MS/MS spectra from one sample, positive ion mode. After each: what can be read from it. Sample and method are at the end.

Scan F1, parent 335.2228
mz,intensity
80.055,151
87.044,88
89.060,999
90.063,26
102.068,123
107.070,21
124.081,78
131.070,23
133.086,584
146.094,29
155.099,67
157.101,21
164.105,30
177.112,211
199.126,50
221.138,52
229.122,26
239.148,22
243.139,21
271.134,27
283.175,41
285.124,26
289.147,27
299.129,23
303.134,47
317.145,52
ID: Likely formula C20H30O4 ([M+H]+, ion C20H31O4+). Confidence 0.77. RT = 4.7 min.
Peaks:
- 87.044 = C4H7O2+
Structure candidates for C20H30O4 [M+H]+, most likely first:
- 28% Prostaglandin J2, CCCCCC(O)C=CC1C(=O)C=CC1CC=CCCCC(=O)O
- 72% something else

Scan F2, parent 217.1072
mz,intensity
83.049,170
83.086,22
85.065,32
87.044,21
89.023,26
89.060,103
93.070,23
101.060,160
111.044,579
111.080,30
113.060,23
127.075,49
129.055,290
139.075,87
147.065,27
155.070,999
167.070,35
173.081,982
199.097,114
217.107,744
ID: Tentatively Lactone G (AA-DEG), O=C1CCCCC(=O)OCCOCCO1 or a related isomer (C10H16O5, [M+H]+). Confidence 0.62. RT = 4.7 min.
Peaks:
- 217.107 = precursor
- 199.097 = C10H15O4+ (loss of H2O)
- 173.081 = C8H13O4+ (loss of C2H4O)
- 155.070 = C8H11O3+ (loss of C2H6O2)
- 139.075 = C8H11O2+ (loss of C2H6O3)
- 129.055 = C6H9O3+ (loss of C4H8O2)
- 127.075 = C7H11O2+ (loss of C3H6O3)
- 111.044 = C6H7O2+ (loss of C4H10O3)
- 101.060 = C5H9O2+ (loss of C5H8O3)
- 89.060 = C4H9O2+ (loss of C6H8O3)
- 83.049 = C5H7O+ (loss of C5H10O4)
Structure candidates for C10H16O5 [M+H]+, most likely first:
- 44% Lactone G (AA-DEG), O=C1CCCCC(=O)OCCOCCO1
- 56% something else

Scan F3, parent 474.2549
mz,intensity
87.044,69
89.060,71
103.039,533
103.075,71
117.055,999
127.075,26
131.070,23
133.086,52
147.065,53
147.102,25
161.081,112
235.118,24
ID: [M+NH4]+ of C19H36O12, probably COC(=O)COCCOCCOCCOCCOCCOCCOCCOCC(=O)O. Confidence 0.72. RT = 4.7 min.
Peaks:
- 161.081 = C7H13O4+
- 147.065 = C6H11O4+
- 133.086 = C6H13O3+
- 117.055 = C5H9O3+
- 103.075 = C5H11O2+
- 103.039 = C4H7O3+
- 89.060 = C4H9O2+
- 87.044 = C4H7O2+
Structure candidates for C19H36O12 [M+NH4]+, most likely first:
- 72% COC(=O)COCCOCCOCCOCCOCCOCCOCCOCC(=O)O
- 28% something else

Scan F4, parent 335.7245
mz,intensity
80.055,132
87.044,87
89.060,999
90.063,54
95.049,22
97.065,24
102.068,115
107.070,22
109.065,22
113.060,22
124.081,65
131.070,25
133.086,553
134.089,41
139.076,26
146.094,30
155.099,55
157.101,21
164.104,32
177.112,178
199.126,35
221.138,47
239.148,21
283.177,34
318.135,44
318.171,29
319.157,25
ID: By mass alone: 133.086 C6H13O3+, 89.060 C4H9O2+, 87.044 C4H7O2+. Possible markers: 133.086 (polyethylene glycol unit), 89.060 (polyethylene glycol unit). RT = 4.8 min

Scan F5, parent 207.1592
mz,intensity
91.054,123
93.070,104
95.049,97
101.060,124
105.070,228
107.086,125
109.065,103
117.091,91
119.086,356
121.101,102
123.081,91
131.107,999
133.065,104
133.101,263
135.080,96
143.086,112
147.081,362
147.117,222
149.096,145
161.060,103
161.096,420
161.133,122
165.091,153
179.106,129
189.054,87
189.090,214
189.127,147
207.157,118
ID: Likely formula C10H22O4 ([M+H]+, ion C10H23O4+). RT = 4.8 min

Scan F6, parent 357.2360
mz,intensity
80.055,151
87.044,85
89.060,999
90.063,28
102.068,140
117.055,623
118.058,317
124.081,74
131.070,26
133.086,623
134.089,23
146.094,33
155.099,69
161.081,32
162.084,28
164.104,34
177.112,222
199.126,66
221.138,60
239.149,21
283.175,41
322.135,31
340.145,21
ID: By mass alone: 133.086 C6H13O3+, 117.055 C5H9O3+, 89.060 C4H9O2+, 87.044 C4H7O2+. Possible markers: 133.086 (polyethylene glycol unit), 89.060 (polyethylene glycol unit). RT = 4.8 min

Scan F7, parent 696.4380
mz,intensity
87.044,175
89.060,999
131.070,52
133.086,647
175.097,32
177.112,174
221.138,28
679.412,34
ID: [M+NH4]+ of C30H62O16, probably HO-PEG15-OH, OCCOCCOCCOCCOCCOCCOCCOCCOCCOCCOCCOCCOCCOCCOCCO. Confidence 0.89. RT = 4.8 min.
Peaks:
- 177.112 = C8H17O4+
- 133.086 = C6H13O3+
- 131.070 = C6H11O3+
- 89.060 = C4H9O2+
- 87.044 = C4H7O2+
Structure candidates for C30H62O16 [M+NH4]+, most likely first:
- 89% HO-PEG15-OH, OCCOCCOCCOCCOCCOCCOCCOCCOCCOCCOCCOCCOCCOCCOCCO
- 11% something else

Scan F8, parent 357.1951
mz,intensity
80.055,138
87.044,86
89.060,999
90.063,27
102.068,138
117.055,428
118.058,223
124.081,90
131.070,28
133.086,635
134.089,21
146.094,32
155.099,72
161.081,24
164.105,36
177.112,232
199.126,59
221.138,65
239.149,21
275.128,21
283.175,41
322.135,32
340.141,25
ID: Ion formula probably C14H30NO9+. What was isolated is the M+1 isotope of that ion. Confidence 0.53. RT = 4.8 min

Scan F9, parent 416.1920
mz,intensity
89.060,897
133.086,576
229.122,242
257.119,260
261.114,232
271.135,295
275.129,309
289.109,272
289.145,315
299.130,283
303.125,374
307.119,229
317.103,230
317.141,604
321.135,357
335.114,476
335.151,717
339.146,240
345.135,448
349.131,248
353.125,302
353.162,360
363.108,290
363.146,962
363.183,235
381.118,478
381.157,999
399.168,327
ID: Ion formula C19H30NO9+; adduct and structure open. A better scan would help confirm this. RT = 4.9 min

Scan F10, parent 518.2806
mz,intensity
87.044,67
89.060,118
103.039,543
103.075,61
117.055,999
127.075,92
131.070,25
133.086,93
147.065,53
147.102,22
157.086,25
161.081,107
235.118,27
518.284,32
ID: Tentatively COC(=O)COCCOCCOCCOCCOCCOCCOCCOCCOCC(=O)O (C21H40O13, [M+NH4]+). Class: Carboxylic acids and derivatives. Confidence 0.67. RT = 4.9 min.
Peaks:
- 518.284 = precursor
- 161.081 = C7H13O4+
- 147.065 = C6H11O4+
- 133.086 = C6H13O3+
- 127.075 = C7H11O2+
- 117.055 = C5H9O3+
- 103.075 = C5H11O2+
- 103.039 = C4H7O3+
- 89.060 = C4H9O2+
- 87.044 = C4H7O2+
Structure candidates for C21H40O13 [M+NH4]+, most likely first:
- 67% COC(=O)COCCOCCOCCOCCOCCOCCOCCOCCOCC(=O)O
- 33% something else

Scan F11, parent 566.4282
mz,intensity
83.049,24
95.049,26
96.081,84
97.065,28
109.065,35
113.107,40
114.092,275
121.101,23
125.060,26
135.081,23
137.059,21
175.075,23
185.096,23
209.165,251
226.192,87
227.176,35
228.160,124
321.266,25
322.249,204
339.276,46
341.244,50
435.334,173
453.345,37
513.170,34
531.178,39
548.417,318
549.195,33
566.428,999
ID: Tentatively O=C1CCCCCNC(=O)CCCCCNC(=O)CCCCCNC(=O)CCCCCNC(=O)CCCCCN1 (C30H55N5O5, [M+H]+). Confidence 0.56. RT = 4.9 min.
Peaks:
- 566.428 = precursor
- 548.417 = C30H54N5O4+ (loss of H2O)
- 435.334 = C24H43N4O3+ (loss of C6H13NO2)
- 341.244 = C18H33N2O4+
- 339.276 = C18H35N4O2+
- 322.249 = C18H32N3O2+
- 321.266 = C18H33N4O+
- 228.160 = C12H22NO3+
- 227.176 = C12H23N2O2+
- 226.192 = C12H24N3O+
- 209.165 = C12H21N2O+
- 185.096 = C13H13O+
- 175.075 = C11H11O2+
- 137.059 = C8H9O2+
- 135.081 = C9H11O+
- 125.060 = C7H9O2+
- 121.101 = C9H13+
- 114.092 = C6H12NO+
- 113.107 = C6H13N2+
- 109.065 = C7H9O+
- 97.065 = C6H9O+
- 96.081 = C6H10N+
- 95.049 = C6H7O+
- 83.049 = C5H7O+
Structure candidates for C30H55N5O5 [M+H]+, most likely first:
- 56% O=C1CCCCCNC(=O)CCCCCNC(=O)CCCCCNC(=O)CCCCCNC(=O)CCCCCN1
- 44% something else

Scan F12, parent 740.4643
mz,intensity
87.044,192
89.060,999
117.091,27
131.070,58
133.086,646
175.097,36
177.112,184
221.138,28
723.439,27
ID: [M+NH4]+ of C32H66O17, probably HO-PEG16-OH, OCCOCCOCCOCCOCCOCCOCCOCCOCCOCCOCCOCCOCCOCCOCCOCCO. Class: Organooxygen compounds. Confidence 0.84. RT = 5.0 min.
Peaks:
- 177.112 = C8H17O4+
- 133.086 = C6H13O3+
- 131.070 = C6H11O3+
- 89.060 = C4H9O2+
- 87.044 = C4H7O2+
Structure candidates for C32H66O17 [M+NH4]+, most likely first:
- 84% HO-PEG16-OH, OCCOCCOCCOCCOCCOCCOCCOCCOCCOCCOCCOCCOCCOCCOCCOCCO
- 16% something else

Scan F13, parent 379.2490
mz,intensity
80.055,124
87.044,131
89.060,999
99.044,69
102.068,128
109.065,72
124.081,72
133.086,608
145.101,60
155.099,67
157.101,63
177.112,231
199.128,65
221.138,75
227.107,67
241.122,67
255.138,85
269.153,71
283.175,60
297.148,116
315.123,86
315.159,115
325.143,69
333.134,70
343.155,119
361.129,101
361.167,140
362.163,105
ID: Ion formula probably C22H35O5+. Confidence 0.76. RT = 5.1 min.
Peaks:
- 157.101 = C12H13+
- 145.101 = C11H13+
- 109.065 = C7H9O+
- 99.044 = C5H7O2+
- 87.044 = C4H7O2+

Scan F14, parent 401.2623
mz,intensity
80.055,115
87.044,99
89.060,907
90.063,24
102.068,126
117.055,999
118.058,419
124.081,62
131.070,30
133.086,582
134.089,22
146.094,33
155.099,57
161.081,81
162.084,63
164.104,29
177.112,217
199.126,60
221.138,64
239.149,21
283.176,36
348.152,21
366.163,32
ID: By mass alone: 161.081 C7H13O4+, 133.086 C6H13O3+, 117.055 C5H9O3+, 89.060 C4H9O2+, 87.044 C4H7O2+. Possible markers: 133.086 (polyethylene glycol unit), 89.060 (polyethylene glycol unit). RT = 5.1 min

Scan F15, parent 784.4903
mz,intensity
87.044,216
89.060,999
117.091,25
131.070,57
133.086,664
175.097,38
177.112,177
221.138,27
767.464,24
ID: [M+NH4]+ of C34H70O18, probably HO-PEG17-OH, OCCOCCOCCOCCOCCOCCOCCOCCOCCOCCOCCOCCOCCOCCOCCOCCOCCO. Confidence 0.87. RT = 5.1 min.
Peaks:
- 177.112 = C8H17O4+
- 133.086 = C6H13O3+
- 131.070 = C6H11O3+
- 89.060 = C4H9O2+
- 87.044 = C4H7O2+
Structure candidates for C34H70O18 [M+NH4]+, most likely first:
- 87% HO-PEG17-OH, OCCOCCOCCOCCOCCOCCOCCOCCOCCOCCOCCOCCOCCOCCOCCOCCOCCO
- 13% something else

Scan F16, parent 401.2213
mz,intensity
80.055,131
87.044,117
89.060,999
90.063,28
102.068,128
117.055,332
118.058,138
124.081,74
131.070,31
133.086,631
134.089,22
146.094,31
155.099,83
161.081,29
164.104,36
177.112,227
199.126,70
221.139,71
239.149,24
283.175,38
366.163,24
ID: Ion formula probably C16H34NO10+. What was isolated is the M+1 isotope of that ion. Confidence 0.52. RT = 5.1 min

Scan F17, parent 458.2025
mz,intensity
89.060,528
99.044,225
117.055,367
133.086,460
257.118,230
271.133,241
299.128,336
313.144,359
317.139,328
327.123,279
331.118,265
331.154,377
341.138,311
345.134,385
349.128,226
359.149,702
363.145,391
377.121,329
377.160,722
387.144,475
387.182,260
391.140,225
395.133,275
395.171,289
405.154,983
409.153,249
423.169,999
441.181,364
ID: Likely formula C21H28O10 ([M+NH4]+, ion C21H32NO10+). Confidence 0.96. RT = 5.1 min.
Peaks:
- 405.154 = C21H25O8+ (loss of 2 H2O + NH3)
- 395.171 = C20H27O8+ (loss of CH5NO2)
- 395.133 = C19H23O9+ (loss of C2H9NO)
- 391.140 = C20H23O8+ (loss of CH9NO2)
- 387.144 = C21H23O7+ (loss of H9NO3)
- 377.160 = C20H25O7+ (loss of CH7NO3)
- 363.145 = C19H23O7+ (loss of C2H9NO3)
- 359.149 = C20H23O6+ (loss of CH9NO4)
- 349.128 = C18H21O7+ (loss of C3H11NO3)
- 345.134 = C19H21O6+ (loss of C2H11NO4)
- 341.138 = C20H21O5+ (loss of CH11NO5)
- 331.154 = C19H23O5+ (loss of C2H9NO5)
- 331.118 = C18H19O6+ (loss of C3H13NO4)
- 327.123 = C19H19O5+ (loss of C2H13NO5)
- 317.139 = C18H21O5+ (loss of C3H11NO5)
- 313.144 = C19H21O4+ (loss of C2H11NO6)
- 299.128 = C18H19O4+ (loss of C3H13NO6)
- 133.086 = C6H13O3+
- 117.055 = C5H9O3+
- 99.044 = C5H7O2+
- 89.060 = C4H9O2+

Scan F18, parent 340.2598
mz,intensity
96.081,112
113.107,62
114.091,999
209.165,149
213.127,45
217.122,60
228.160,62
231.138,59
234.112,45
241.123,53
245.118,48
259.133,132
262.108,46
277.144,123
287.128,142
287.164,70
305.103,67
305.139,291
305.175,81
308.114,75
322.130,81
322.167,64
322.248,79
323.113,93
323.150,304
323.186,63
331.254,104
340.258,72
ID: Likely formula C18H33N3O3 ([M+H]+, ion C18H34N3O3+). Confidence 0.86. RT = 5.2 min.
Peaks:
- 340.258 = precursor
- 322.248 = C18H32N3O2+ (loss of H2O)
- 228.160 = C12H22NO3+ (loss of C6H12N2)
- 209.165 = C12H21N2O+ (loss of C6H13NO2)
- 114.091 = C6H12NO+
- 113.107 = C6H13N2+
- 96.081 = C6H10N+
Structure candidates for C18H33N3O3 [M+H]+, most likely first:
- 25% O=C1CCCCCNC(=O)CCCCCNC(=O)CCCCCN1
- 75% something else

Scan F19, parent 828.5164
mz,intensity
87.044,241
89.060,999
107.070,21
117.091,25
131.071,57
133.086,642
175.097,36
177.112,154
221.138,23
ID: [M+NH4]+ of C36H74O19, probably OCCOCCOCCOCCOCCOCCOCCOCCOCCOCCOCCOCCOCCOCCOCCOCCOCCOCCO. Class: Organooxygen compounds. Confidence 0.70. RT = 5.3 min.
Peaks:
- 177.112 = C8H17O4+
- 133.086 = C6H13O3+
- 131.071 = C6H11O3+
- 89.060 = C4H9O2+
- 87.044 = C4H7O2+
Structure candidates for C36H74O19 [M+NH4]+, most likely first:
- 70% OCCOCCOCCOCCOCCOCCOCCOCCOCCOCCOCCOCCOCCOCCOCCOCCOCCOCCO
- 30% something else

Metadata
Source given for the study: environmental samples
Instrument: Q Exactive
Study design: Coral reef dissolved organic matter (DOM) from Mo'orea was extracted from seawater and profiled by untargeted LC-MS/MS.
Setting: coral reef, Mo'orea
Method: Q Exactive LC-MS/MS, PPL extract
Material: seawater DOM (PPL extract)
Title: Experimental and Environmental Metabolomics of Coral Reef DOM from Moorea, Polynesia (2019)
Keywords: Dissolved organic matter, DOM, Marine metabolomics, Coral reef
